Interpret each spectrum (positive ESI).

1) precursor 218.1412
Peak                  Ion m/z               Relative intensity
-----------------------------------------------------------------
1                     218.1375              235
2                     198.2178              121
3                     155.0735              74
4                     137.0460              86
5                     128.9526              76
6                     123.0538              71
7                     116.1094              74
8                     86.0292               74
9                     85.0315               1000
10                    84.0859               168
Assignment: Composition C10H20NO4+; not identified further. A better scan would help confirm this. Some main peaks are unassigned, so the spectrum may be mixed. RT = 0.4 min

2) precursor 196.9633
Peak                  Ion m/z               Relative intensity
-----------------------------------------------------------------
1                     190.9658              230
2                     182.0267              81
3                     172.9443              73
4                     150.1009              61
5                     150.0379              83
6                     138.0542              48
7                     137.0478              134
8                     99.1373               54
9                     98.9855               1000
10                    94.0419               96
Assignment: Likely inorganic or metal-containing ion. A better scan would help confirm this. RT = 0.6 min

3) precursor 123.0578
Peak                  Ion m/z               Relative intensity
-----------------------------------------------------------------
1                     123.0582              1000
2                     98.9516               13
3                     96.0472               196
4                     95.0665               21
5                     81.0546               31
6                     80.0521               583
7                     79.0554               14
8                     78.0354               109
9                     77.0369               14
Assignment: Mass differences fit HCN to 96.0472, HNCO to 80.0521, CH3NO to 78.0354. No formula scored well. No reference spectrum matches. RT = 1.2 min

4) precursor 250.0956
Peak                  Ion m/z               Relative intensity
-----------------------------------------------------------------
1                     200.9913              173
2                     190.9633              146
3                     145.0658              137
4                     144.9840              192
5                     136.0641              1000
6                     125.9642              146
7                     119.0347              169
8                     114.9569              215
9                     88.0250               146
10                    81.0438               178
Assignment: Composition C10H12N5O3+; not identified further. A better scan would help confirm this. Some main peaks are unassigned, so the spectrum may be mixed. RT = 1.1 min

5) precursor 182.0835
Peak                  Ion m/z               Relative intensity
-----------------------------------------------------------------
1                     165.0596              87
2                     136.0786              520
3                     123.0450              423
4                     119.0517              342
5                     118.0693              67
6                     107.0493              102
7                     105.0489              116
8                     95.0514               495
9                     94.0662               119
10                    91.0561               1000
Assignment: Mass differences fit CH2O2 to 136.0786. Low-mass fragments fit 94.0662 C6H8N+. No formula scored well. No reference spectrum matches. RT = 0.5 min

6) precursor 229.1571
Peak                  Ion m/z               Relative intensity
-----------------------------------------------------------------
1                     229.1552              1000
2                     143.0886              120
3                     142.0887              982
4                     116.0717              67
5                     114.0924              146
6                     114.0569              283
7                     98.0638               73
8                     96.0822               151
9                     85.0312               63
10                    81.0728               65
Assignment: Ion formula probably C11H21N2O3+. A better scan would help confirm this. Some main peaks are unassigned, so the spectrum may be mixed. RT = 0.9 min

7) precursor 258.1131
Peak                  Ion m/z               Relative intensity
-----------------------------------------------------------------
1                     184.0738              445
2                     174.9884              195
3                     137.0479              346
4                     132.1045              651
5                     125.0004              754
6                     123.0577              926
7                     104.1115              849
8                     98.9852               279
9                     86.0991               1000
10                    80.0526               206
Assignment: Composition C8H21NO6P+; not identified further. A better scan would help confirm this. Some main peaks are unassigned, so the spectrum may be mixed. RT = 0.5 min

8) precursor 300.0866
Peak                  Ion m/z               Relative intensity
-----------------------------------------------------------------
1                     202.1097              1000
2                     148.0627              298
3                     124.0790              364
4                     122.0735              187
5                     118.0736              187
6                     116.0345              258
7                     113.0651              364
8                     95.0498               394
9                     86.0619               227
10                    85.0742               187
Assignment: Ion formula probably C9H19NO8P+. Some main peaks are unassigned, so the spectrum may be mixed. RT = 0.8 min

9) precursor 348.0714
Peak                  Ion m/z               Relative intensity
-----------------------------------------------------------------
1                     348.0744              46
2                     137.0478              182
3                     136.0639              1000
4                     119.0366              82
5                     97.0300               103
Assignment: Likely adenosine 5'-monophosphate, Nc1ncnc2c1ncn2C1OC(COP(=O)(O)O)C(O)C1O (C10H14N5O7P, [M+H]+). Class: Purine nucleotides. RT = 0.4 min.
Chance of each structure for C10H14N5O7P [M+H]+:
- adenosine 5'-monophosphate, Nc1ncnc2c1ncn2C1OC(COP(=O)(O)O)C(O)C1O 0.81
- 3'-AMP, Nc1ncnc2c1ncn2C1OC(CO)C(OP(=O)(O)O)C1O 0.03
- none of these 0.16
Fragment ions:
- 97.0300 = C5H5O2+
- 348.0744 = precursor

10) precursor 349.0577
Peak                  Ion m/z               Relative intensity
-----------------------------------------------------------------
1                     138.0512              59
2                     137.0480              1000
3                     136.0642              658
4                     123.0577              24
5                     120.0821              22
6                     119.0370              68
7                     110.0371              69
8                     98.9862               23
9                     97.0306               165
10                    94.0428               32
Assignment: [M+H]+ of C10H13N4O8P; best candidate, uncertain: Inosine-5'-monophosphate, O=c1nc[nH]c2c1ncn2C1OC(COP(=O)(O)O)C(O)C1O. Class: Purine nucleotides. RT = 0.7 min.
Chance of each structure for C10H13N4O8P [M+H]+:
- Inosine-5'-monophosphate, O=c1nc[nH]c2c1ncn2C1OC(COP(=O)(O)O)C(O)C1O 0.67
- none of these 0.33

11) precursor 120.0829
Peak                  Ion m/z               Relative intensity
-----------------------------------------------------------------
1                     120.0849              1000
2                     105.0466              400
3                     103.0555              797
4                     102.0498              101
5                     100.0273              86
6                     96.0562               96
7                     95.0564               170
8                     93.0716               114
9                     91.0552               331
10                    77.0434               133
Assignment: Mass differences fit NH3 to 103.0555, HCN to 93.0716. Low-mass fragments fit 93.0716 C7H9+, 91.0552 C7H7+. Commonly read as 91.0552 (benzyl or tropylium), though other structures fit. No formula scored well. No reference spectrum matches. RT = 0.5 min

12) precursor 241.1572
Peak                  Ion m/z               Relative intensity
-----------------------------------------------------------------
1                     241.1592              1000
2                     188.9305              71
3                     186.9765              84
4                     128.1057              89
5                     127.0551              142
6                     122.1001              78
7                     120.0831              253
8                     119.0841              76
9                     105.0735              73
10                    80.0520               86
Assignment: Low-mass fragments fit 127.0551 C10H7+. No formula scored well. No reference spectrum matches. RT = 0.7 min

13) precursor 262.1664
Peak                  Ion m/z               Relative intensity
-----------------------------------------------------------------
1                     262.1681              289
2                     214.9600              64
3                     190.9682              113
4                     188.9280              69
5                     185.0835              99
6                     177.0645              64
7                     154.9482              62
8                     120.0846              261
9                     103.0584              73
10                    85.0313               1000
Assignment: Ion formula probably C12H24NO5+. A better scan would help confirm this. Some main peaks are unassigned, so the spectrum may be mixed. RT = 0.7 min

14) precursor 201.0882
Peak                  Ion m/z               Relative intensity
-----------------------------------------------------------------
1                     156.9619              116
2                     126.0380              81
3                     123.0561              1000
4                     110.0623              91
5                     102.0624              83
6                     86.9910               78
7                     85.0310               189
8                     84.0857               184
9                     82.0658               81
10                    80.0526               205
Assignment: Ion C8H13N2O4+, likely [M+H]+ of C8H12N2O4; structure open. A better scan would help confirm this. RT = 0.5 min.
Chance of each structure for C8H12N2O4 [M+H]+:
- Methyl n-acetyl allosamine, C=NC1=NC2C(O)C(O)C(CO)C2O1 0.17
- CC(=O)NC1NCC(C(=O)O)=CC1O 0.03
- CON1C(=O)N2CC1CCC2C(=O)O 0.03
- none of these 0.77
Fragment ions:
- 82.0658 = C5H8N+
- 123.0561 = C6H7N2O+

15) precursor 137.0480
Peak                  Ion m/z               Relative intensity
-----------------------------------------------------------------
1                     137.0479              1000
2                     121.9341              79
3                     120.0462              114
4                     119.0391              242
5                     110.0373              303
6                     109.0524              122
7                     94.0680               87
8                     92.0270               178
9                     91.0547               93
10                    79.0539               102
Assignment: Mass differences fit HCN to 110.0373, CO to 109.0524, CH3NO to 92.0270. Low-mass fragments fit 91.0547 C7H7+. Commonly read as 91.0547 (benzyl or tropylium), though other structures fit. No formula scored well. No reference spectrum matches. RT = 1.2 min

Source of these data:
Organism: Mus musculus
Instrument: maXis
Run details: health: chronic Trypanosoma cruzi infection (Chagas disease); material: heart tissue
Data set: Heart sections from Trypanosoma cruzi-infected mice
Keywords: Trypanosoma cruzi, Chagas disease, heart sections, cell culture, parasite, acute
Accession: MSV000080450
